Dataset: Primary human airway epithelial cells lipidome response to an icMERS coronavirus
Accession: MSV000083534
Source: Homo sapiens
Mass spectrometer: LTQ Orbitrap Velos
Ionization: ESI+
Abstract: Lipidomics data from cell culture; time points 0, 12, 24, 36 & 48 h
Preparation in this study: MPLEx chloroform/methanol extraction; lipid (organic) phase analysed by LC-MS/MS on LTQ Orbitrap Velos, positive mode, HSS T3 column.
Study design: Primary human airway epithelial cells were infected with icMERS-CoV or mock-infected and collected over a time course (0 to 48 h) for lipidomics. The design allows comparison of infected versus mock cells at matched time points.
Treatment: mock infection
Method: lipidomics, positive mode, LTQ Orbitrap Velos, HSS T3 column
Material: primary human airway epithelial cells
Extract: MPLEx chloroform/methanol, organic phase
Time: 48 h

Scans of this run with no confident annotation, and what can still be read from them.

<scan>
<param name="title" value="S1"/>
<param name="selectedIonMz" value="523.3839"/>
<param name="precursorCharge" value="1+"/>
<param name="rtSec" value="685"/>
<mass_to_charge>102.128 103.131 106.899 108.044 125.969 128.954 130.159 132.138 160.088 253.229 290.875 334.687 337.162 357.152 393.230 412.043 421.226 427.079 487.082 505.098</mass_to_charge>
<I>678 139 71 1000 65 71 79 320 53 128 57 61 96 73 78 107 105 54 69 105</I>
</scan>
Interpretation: Small ions: 132.138 C7H18NO+, 130.159 C8H20N+, 102.128 C6H16N+.

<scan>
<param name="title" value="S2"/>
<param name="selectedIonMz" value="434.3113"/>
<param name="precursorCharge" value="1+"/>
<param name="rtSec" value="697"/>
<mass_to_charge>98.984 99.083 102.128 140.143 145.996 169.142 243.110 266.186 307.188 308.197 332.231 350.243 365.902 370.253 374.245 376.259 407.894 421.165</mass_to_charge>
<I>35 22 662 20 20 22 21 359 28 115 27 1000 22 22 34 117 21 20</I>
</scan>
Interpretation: Best ion formula, uncertain: C22H44NO7+. This ion alone may not settle the call.
Assigned peaks: 102.128 C6H16N+ | 350.243 C21H34O4+•

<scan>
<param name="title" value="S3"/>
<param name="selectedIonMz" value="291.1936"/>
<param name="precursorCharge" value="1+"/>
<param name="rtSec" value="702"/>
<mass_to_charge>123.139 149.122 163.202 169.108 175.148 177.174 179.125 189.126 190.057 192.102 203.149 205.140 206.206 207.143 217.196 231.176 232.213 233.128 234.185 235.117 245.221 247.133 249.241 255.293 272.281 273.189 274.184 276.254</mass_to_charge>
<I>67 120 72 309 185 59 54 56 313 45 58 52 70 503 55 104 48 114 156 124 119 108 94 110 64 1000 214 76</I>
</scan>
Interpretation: Best ion formula, uncertain: C18H27O3+. Much of the strong signal is not assigned to this ion.

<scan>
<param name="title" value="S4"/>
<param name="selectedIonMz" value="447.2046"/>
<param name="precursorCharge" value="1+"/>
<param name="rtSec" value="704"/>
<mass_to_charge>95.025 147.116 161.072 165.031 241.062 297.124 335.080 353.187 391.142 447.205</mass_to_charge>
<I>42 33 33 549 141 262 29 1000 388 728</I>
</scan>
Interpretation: Formula candidates: C21H37O6P2+ (100% of fragment height). Mass differences fit C4H8 to 391.142.

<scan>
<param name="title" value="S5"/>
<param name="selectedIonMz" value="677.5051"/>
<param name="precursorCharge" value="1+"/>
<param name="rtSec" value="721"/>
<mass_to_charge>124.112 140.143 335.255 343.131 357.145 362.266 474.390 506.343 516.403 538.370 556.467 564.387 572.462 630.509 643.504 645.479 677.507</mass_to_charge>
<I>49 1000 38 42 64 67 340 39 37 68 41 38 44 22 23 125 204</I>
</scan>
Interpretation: Formula candidates: C37H70N2NaO7+ (98% of fragment height). Mass differences fit CH4O to 645.479. Small ions: 140.143 C9H18N+.

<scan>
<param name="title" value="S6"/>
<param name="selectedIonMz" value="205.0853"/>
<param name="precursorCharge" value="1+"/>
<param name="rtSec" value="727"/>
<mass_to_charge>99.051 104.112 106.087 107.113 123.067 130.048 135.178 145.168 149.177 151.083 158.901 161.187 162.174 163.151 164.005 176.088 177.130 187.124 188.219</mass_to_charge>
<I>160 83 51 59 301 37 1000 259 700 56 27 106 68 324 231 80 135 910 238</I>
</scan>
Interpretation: Ion formula C12H13O3+; adduct and structure open. A better scan would help confirm this. Much of the strong signal is not assigned to this ion.

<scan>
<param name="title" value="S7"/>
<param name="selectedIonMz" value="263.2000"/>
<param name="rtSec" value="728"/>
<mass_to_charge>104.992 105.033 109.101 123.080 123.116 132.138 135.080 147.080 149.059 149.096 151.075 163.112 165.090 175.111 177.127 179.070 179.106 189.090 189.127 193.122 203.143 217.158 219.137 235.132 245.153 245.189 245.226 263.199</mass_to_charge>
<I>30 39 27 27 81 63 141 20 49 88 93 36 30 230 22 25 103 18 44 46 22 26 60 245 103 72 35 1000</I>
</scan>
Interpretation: Best ion formula, uncertain: C17H27O2+.
Assigned peaks: 105.033 C7H5O+ | 109.101 C8H13+ | 123.080 C8H11O+ | 123.116 C9H15+ | 135.080 C9H11O+ | 147.080 C10H11O+ | 149.059 C9H9O2+ | 149.096 C10H13O+ | 151.075 C9H11O2+ | 163.112 C11H15O+ | 165.090 C10H13O2+ loss of C7H14 | 175.111 C12H15O+ loss of C5H12O | 177.127 C12H17O+ loss of C5H10O | 179.106 C11H15O2+ loss of C6H12 | 189.127 C13H17O+ loss of C4H10O | 193.122 C12H17O2+ loss of C5H10 | 203.143 C14H19O+ loss of C3H8O | 217.158 C15H21O+ loss of C2H6O | 219.137 C14H19O2+ loss of C3H8 | 245.189 C17H25O+ loss of H2O | 263.199 precursor

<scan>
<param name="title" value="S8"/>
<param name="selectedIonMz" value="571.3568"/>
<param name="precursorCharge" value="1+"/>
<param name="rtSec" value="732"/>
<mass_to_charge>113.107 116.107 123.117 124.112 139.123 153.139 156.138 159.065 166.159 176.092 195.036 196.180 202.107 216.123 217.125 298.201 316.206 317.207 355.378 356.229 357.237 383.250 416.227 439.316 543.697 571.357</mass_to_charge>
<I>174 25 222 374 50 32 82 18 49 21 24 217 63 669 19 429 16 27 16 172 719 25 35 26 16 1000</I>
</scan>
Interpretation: Formula candidates: C29H51N2O9+ (91% of fragment height). Small ions: 166.159 C11H20N+, 139.123 C8H15N2+, 124.112 C8H14N+, 123.117 C9H15+, 113.107 C6H13N2+.

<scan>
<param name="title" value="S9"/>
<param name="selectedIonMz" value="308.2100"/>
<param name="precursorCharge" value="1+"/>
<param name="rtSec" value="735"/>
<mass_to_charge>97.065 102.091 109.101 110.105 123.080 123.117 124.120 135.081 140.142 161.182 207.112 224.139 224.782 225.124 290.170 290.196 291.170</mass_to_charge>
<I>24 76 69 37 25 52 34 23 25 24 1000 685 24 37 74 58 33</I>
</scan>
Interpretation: Small ions: 123.117 C9H15+, 109.101 C8H13+, 102.091 C5H12NO+.

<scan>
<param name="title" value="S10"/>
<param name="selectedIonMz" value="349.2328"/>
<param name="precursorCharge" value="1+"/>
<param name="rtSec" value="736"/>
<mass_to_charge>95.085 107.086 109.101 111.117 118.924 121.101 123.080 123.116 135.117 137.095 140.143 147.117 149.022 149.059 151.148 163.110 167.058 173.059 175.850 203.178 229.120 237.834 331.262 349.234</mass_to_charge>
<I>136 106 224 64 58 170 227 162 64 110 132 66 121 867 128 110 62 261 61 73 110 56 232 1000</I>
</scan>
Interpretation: Small ions: 151.148 C11H19+, 147.117 C11H15+, 140.143 C9H18N+, 135.117 C10H15+, 123.116 C9H15+, 121.101 C9H13+, 111.117 C8H15+, 109.101 C8H13+, 107.086 C8H11+, 95.085 C7H11+.

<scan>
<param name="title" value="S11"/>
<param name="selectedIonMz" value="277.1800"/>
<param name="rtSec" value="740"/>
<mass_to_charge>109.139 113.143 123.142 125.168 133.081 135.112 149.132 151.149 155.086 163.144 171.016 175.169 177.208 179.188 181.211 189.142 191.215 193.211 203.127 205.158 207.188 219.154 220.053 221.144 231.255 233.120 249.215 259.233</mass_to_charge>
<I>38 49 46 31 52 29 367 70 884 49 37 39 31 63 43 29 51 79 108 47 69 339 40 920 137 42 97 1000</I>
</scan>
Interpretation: Ion formula C17H25O3+; adduct and structure open. A better scan would help confirm this. Much of the strong signal is not assigned to this ion.

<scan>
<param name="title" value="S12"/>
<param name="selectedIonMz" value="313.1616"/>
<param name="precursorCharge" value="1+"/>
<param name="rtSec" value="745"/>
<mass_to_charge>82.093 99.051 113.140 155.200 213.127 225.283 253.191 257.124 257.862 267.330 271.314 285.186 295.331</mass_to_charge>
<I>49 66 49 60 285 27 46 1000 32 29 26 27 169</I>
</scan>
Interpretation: Best ion formula, uncertain: C14H26NaO6+. A better scan would help confirm this. Much of the strong signal is not assigned to this ion.

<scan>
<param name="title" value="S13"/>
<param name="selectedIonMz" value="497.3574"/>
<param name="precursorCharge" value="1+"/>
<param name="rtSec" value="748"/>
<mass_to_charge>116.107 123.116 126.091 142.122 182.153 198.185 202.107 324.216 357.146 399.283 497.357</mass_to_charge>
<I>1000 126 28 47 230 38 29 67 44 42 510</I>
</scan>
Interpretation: Formula candidates: C27H49N2O6+ (88% of fragment height). Under C27H49N2O6+: main product ions: 399.283 C21H39N2O5+, 324.216 C18H30NO4+, 182.153 C11H20NO+, 142.122 C8H16NO+, 123.116 C9H15+, 116.107 C6H14NO+.

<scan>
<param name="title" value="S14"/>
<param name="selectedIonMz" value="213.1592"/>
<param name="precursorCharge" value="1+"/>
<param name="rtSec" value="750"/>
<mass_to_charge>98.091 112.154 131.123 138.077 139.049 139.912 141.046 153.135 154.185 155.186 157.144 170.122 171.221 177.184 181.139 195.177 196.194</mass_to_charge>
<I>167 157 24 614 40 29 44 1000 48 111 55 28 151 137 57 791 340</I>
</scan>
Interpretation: Best ion formula, uncertain: C11H21N2O2+. Much of the strong signal is not assigned to this ion.

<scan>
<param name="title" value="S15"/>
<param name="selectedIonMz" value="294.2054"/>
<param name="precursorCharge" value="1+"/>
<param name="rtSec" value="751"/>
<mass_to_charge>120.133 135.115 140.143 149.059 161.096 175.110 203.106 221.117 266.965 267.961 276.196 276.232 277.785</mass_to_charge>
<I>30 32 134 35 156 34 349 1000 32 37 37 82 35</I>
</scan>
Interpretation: Formula candidates: C17H28NO3+ (52% of fragment height). The first would be C17H27NO3 as [M+H]+. Under C17H28NO3+: peaks explained: 221.117 C13H17O3+, 161.096 C11H13O+, 140.143 C9H18N+.

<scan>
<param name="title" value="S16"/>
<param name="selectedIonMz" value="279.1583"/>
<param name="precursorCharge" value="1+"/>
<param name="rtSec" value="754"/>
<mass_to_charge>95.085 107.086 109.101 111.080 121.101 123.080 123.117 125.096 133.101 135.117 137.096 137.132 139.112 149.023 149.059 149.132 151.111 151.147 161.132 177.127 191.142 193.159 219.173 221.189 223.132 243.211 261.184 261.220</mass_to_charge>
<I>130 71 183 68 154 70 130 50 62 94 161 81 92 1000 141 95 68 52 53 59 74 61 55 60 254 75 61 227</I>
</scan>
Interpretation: C16H23O4+; most likely C16H22O4 as [M+H]+. No structure assigned. Likely class: Benzene and substituted derivatives.
Assigned peaks: 95.085 C7H11+ | 107.086 C8H11+ | 109.101 C8H13+ | 111.080 C7H11O+ | 121.101 C9H13+ | 123.080 C8H11O+ | 123.117 C9H15+ | 125.096 C8H13O+ | 133.101 C10H13+ | 135.117 C10H15+ | 137.096 C9H13O+ | 137.132 C10H17+ | 139.112 C9H15O+ | 149.023 C8H5O3+ | 149.059 C9H9O2+ | 149.132 C11H17+ | 151.111 C10H15O+ | 151.147 C11H19+ | 161.132 C12H17+ | 177.127 C12H17O+ | 191.142 C13H19O+ loss of C3H4O3 | 193.159 C13H21O+ loss of C3H2O3 | 223.132 C13H19O3+ loss of C3H4O
Chance of each structure for C16H22O4 [M+H]+: 0.20 Dibutyl phthalate, CCCCOC(=O)c1ccccc1C(=O)OCCCC | 0.09 Diisobutyl phthalate, CC(C)COC(=O)c1ccccc1C(=O)OCC(C)C | 0.09 MEHP, CCCCC(CC)COC(=O)c1ccccc1C(=O)O | 0.05 Octyl hydrogen phthalate, CCCCCCCCOC(=O)c1ccccc1C(=O)O | 0.03 di-sec-butyl phthalate, CCC(C)OC(=O)c1ccccc1C(=O)OC(C)CC | 0.54 other

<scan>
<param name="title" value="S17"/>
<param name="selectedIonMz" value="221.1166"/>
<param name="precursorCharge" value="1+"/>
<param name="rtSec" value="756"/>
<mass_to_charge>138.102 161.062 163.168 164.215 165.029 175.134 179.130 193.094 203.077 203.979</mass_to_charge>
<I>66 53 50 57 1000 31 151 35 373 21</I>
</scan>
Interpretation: Ion formula C13H17O3+; adduct and structure open. A better scan would help confirm this. Much of the strong signal is not assigned to this ion.

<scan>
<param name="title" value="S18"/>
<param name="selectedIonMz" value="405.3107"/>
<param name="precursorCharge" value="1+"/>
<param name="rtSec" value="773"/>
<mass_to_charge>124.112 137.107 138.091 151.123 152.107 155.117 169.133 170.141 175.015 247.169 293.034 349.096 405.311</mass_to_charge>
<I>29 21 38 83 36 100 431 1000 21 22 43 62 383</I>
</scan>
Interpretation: Formula candidates: C24H41N2O3+ (85% of fragment height). Small ions: 151.123 C9H15N2+.

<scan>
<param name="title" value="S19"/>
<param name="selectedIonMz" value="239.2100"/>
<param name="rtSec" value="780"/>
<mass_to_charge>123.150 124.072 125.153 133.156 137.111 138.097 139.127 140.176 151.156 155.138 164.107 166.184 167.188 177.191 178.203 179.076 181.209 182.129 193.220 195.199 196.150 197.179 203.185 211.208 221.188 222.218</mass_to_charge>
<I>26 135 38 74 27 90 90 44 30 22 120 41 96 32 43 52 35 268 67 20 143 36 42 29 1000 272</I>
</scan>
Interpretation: Ion formula C14H27N2O+; adduct and structure open. A better scan would help confirm this. Much of the strong signal is not assigned to this ion.
